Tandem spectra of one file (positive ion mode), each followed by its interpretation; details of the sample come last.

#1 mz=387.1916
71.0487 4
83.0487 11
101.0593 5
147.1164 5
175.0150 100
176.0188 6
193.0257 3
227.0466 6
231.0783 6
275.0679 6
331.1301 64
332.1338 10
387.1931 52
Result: Best ion formula, uncertain: C19H32O6P+. Elutes at 598 s.
Candidates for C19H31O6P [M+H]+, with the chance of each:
  CC(C)(C)c1ccc(OP2(=O)OCC(CO)(CO)CO2)c(C(C)(C)C)c1 (in silico) (0.18)
  something else (0.82)
Annotated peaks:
  71.0487 = C4H7O+
  83.0487 = C5H7O+
  101.0593 = C5H9O2+
  147.1164 = C11H15+
  175.0150 = C6H8O4P+
  227.0466 = C10H12O4P+
  231.0783 = C10H16O4P+
  275.0679 = C11H16O6P+
  331.1301 = C15H24O6P+ (C4H8 lost)
  387.1931 = C19H32O6P+ precursor

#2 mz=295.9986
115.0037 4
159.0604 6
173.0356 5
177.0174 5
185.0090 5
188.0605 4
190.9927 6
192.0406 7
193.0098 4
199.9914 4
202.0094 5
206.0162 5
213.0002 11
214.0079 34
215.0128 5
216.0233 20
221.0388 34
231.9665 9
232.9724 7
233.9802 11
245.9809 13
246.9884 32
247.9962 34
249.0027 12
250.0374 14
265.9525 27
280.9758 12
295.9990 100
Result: Likely iron adduct ion: FeC14H10NO3+. Elutes at 603 s.

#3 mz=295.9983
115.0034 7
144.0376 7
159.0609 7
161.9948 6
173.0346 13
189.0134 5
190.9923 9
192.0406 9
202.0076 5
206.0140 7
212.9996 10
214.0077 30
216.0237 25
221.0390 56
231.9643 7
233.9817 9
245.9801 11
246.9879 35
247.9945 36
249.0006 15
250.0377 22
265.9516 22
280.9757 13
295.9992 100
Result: Likely iron adduct ion: FeC14H10NO3+. This scan alone may not settle the call. Elutes at 605 s.

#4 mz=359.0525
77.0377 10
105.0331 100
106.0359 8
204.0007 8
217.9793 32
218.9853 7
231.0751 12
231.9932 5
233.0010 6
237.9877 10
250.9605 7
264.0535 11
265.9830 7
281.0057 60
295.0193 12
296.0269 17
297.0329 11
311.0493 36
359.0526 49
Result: Mass differences fit CH4S to 311.0493, C6H6 to 281.0057. By mass alone: 77.0377 C6H5+. Tentative formulas, best first: C13H15N2O8S+ 0.40. Elutes at 612 s.

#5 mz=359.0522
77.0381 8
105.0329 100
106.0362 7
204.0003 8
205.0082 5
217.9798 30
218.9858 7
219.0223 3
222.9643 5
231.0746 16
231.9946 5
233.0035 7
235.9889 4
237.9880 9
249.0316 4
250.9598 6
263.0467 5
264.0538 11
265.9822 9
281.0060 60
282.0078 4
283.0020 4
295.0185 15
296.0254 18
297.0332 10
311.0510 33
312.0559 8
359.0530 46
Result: Mass differences fit C6H6 to 281.0060. By mass alone: 77.0381 C6H5+. Tentative formulas, best first: C13H15N2O8S+ 0.19. Elutes at 613 s.

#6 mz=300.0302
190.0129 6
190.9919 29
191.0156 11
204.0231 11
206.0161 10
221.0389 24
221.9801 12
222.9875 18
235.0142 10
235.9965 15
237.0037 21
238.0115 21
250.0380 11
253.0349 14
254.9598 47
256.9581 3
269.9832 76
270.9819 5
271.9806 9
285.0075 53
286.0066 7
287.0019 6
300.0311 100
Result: No annotation. Elutes at 617 s.

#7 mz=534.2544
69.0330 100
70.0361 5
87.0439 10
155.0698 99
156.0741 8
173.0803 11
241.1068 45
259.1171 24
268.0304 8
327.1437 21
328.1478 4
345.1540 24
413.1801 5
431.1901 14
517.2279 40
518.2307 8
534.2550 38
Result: Tentatively CC1CC(=O)OC(C)CC(=O)OC(C)CC(=O)OC(C)CC(=O)OC(C)CC(=O)OC(C)CC(=O)O1 (C24H36O12, [M+NH4]+). Elutes at 618 s.
Candidates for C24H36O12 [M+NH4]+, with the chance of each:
  CC1CC(=O)OC(C)CC(=O)OC(C)CC(=O)OC(C)CC(=O)OC(C)CC(=O)OC(C)CC(=O)O1 (0.53)
  something else (0.47)
Annotated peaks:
  69.0330 = C4H5O+
  87.0439 = C4H7O2+
  155.0698 = C8H11O3+
  173.0803 = C8H13O4+
  241.1068 = C12H17O5+
  259.1171 = C12H19O6+
  268.0304 = C7H10NO10+
  327.1437 = C16H23O7+
  345.1540 = C16H25O8+
  413.1801 = C20H29O9+
  431.1901 = C20H31O10+
  517.2279 = C24H37O12+ (NH3 lost)
  534.2550 = C24H40NO12+ precursor

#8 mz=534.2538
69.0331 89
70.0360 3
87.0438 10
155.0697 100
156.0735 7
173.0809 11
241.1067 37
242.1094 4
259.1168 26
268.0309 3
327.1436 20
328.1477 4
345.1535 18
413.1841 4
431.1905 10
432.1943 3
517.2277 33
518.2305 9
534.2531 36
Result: Tentatively CC1CC(=O)OC(C)CC(=O)OC(C)CC(=O)OC(C)CC(=O)OC(C)CC(=O)OC(C)CC(=O)O1 (C24H36O12, [M+NH4]+). Elutes at 619 s.
Candidates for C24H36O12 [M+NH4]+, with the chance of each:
  CC1CC(=O)OC(C)CC(=O)OC(C)CC(=O)OC(C)CC(=O)OC(C)CC(=O)OC(C)CC(=O)O1 (0.53)
  something else (0.47)
Annotated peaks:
  69.0331 = C4H5O+
  87.0438 = C4H7O2+
  155.0697 = C8H11O3+
  173.0809 = C8H13O4+
  241.1067 = C12H17O5+
  259.1168 = C12H19O6+
  327.1436 = C16H23O7+
  345.1535 = C16H25O8+
  431.1905 = C20H31O10+
  517.2277 = C24H37O12+ (NH3 lost)
  534.2531 = C24H40NO12+ precursor

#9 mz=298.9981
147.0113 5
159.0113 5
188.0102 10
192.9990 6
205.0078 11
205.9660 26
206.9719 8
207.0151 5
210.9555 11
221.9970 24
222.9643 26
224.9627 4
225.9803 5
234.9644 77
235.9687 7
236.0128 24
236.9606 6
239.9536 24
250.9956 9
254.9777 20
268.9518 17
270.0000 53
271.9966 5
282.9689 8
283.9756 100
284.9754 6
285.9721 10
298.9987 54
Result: Reads as inorganic or metal-containing ion. Elutes at 634 s.

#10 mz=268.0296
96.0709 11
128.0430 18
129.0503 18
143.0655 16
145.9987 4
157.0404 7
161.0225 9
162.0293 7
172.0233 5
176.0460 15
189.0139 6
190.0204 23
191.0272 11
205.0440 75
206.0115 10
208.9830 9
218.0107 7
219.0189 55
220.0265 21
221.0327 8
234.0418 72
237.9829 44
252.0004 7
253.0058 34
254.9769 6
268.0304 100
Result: Mass differences fit H2S to 234.0418, CH4S to 220.0265. Elutes at 634 s.

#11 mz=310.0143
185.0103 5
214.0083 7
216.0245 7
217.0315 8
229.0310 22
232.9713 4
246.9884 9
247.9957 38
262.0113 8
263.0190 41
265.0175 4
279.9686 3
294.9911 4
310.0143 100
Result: Likely iron adduct ion: FeC12H14O6+. Elutes at 645 s.

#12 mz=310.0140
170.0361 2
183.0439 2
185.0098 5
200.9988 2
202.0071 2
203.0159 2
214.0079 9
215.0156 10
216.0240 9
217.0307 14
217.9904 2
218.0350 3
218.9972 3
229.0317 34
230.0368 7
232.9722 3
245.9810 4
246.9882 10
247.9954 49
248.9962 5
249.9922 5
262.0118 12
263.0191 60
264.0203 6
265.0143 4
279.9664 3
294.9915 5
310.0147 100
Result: Likely iron adduct ion: FeC12H14O6+. Elutes at 648 s.

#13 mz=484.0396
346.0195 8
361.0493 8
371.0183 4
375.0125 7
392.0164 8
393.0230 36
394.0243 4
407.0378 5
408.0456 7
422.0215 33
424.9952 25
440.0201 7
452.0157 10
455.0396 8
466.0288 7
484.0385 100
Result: Likely iron adduct ion: FeC17H20N2O11+. Elutes at 652 s.

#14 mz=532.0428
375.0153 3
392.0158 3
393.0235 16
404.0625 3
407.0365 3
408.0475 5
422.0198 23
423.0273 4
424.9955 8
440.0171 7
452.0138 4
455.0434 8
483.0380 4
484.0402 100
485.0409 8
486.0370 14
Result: Mass differences fit CH2O2 to 486.0370, CH4S to 484.0402. Elutes at 652 s.

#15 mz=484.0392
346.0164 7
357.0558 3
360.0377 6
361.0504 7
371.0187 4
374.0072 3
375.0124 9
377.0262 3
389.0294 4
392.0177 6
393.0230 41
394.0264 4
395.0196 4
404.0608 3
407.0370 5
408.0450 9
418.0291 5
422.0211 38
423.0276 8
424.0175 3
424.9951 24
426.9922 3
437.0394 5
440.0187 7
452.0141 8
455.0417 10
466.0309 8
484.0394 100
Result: Likely iron adduct ion: FeC17H20N2O11+. Elutes at 653 s.

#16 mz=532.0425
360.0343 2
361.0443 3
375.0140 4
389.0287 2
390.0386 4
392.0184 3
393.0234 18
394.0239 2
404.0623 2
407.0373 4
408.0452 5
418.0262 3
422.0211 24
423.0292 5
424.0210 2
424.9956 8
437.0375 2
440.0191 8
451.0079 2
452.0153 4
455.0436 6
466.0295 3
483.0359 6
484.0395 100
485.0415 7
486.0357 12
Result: Mass differences fit CH2O2 to 486.0357, CH4S to 484.0395. Elutes at 655 s.

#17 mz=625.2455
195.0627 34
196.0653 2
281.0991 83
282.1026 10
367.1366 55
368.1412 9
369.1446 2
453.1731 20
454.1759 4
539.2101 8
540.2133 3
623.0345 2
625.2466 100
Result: Tentatively CC1CC(=O)OC(C)CC(=O)OC(C)CC(=O)OC(C)CC(=O)OC(C)CC(=O)OC(C)CC(=O)OC(C)CC(=O)O1 (C28H42O14, [M+Na]+). Likely class: Carboxylic acids and derivatives. Elutes at 660 s.
Candidates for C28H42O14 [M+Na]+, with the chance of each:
  CC1CC(=O)OC(C)CC(=O)OC(C)CC(=O)OC(C)CC(=O)OC(C)CC(=O)OC(C)CC(=O)OC(C)CC(=O)O1 (0.59)
  CCC1OC(=O)C(CC)OC(=O)C(CC)OC(=O)C(CC)OC(=O)C(CC)OC(=O)C(CC)OC(=O)C(CC)OC1=O (0.06)
  something else (0.35)
Annotated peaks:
  195.0627 = C8H12NaO4+
  625.2466 = C28H42NaO14+ precursor

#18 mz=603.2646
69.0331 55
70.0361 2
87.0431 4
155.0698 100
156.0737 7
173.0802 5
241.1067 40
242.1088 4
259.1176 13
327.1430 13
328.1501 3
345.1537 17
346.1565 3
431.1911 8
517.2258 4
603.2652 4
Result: Ion C28H43O14+, likely [M+H]+ of C28H42O14; structure open. Elutes at 661 s.
Candidates, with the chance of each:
  CC1CC(=O)OC(C)CC(=O)OC(C)CC(=O)OC(C)CC(=O)OC(C)CC(=O)OC(C)CC(=O)OC(C)CC(=O)O1 as [M+H]+ (0.49)
  CC(O)CC(=O)OC(C)CC(=O)OC(C)CC(=O)OC(C)CC(=O)OC(C)CC(=O)OC(C)CC(=O)OC(C)CC(=O)O as [M+H-H2O]+ (0.12)
  something else (0.39)
Annotated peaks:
  69.0331 = C4H5O+
  87.0431 = C4H7O2+
  155.0698 = C8H11O3+
  173.0802 = C8H13O4+
  241.1067 = C12H17O5+
  259.1176 = C12H19O6+
  327.1430 = C16H23O7+
  345.1537 = C16H25O8+
  431.1911 = C20H31O10+
  603.2652 = C28H43O14+ precursor

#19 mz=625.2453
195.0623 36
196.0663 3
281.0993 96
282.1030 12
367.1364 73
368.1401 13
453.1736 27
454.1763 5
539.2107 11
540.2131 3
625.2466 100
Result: Tentatively CC1CC(=O)OC(C)CC(=O)OC(C)CC(=O)OC(C)CC(=O)OC(C)CC(=O)OC(C)CC(=O)OC(C)CC(=O)O1 (C28H42O14, [M+Na]+). Likely class: Carboxylic acids and derivatives. Elutes at 661 s.
Candidates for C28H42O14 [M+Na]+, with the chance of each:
  CC1CC(=O)OC(C)CC(=O)OC(C)CC(=O)OC(C)CC(=O)OC(C)CC(=O)OC(C)CC(=O)OC(C)CC(=O)O1 (0.59)
  CCC1OC(=O)C(CC)OC(=O)C(CC)OC(=O)C(CC)OC(=O)C(CC)OC(=O)C(CC)OC(=O)C(CC)OC1=O (0.06)
  something else (0.35)
Annotated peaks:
  195.0623 = C8H12NaO4+
  625.2466 = C28H42NaO14+ precursor

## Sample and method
Organism or sample type: Burkholderia cenocepacia
Mass spectrometer: impact II
Medium: M9 minimal medium
Genotype: wild type
Method: positive mode, impact II
Extract: ethyl acetate
Strain: J2315
Title: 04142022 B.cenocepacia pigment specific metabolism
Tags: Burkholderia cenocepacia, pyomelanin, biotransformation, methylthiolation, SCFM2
